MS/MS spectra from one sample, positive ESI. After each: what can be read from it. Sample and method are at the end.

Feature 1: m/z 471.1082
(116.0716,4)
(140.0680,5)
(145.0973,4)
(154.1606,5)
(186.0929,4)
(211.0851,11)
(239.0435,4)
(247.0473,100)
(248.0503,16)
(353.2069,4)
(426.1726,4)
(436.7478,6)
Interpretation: Best ion formula, uncertain: C26H16N4NaO4+. This scan alone may not settle the call. Elutes at 248 s.

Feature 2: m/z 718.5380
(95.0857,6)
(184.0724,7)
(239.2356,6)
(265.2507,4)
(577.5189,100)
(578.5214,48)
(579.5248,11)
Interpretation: Best ion formula, uncertain: C39H77NO8P+. Class: Glycerophospholipids. This scan alone may not settle the call. Elutes at 450 s.
Fragment ions: m/z 577.5189 C37H69O4+ (C2H8NO4P lost) | m/z 265.2507 C18H33O+ | m/z 239.2356 C16H31O+ | m/z 184.0724 C5H15NO4P+ | m/z 95.0857 C7H11+

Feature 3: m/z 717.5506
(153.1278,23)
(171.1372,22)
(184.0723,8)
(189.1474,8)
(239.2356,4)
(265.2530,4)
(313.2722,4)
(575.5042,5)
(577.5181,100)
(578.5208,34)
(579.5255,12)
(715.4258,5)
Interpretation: Tentative formulas, best first: C39H78N2O7P+, score 0.15. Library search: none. Elutes at 468 s.

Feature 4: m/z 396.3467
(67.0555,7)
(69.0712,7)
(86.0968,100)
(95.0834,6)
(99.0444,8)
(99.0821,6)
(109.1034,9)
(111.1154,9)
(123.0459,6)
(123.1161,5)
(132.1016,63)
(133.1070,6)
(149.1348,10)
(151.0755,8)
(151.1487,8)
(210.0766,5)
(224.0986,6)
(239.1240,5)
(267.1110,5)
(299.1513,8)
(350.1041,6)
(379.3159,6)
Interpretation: Tentatively the lipid FA 18:1 amide of leucine (C24H45NO3, [M+H]+). Elutes at 540 s.
Fragment ions: m/z 151.1487 C11H19+ | m/z 151.0755 C9H11O2+ | m/z 132.1016 C6H14NO2+ | m/z 123.1161 C9H15+ | m/z 111.1154 C8H15+ | m/z 99.0444 C5H7O2+ | m/z 86.0968 C5H12N+

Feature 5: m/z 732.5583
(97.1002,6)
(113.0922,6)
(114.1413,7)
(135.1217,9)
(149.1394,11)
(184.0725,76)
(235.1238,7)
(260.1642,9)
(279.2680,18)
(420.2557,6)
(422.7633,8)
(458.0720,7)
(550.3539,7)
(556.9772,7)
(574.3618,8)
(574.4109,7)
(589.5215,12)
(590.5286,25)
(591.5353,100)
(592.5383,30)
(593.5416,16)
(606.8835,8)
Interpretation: By mass alone: 149.1394 C5H17N4O+, 97.1002 C7H13+. Formula: undetermined. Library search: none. Elutes at 786 s.

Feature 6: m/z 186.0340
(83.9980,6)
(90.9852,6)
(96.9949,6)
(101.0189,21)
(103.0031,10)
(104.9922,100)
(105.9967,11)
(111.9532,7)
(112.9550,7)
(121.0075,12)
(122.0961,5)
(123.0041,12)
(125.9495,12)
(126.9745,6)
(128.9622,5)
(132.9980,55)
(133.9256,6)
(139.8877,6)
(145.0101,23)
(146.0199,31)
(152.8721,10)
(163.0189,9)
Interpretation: Formula: undetermined. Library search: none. Elutes at 855 s.

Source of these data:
Species: Pseudomonas aeruginosa
Mass spectrometer: impact
Medium: Cordwell artificial sputum medium
Time: 72 h
Porcine gastric mucin % w/v: 1
Strain: PAO1
Setting: static 24-well plate, 37 C
Project: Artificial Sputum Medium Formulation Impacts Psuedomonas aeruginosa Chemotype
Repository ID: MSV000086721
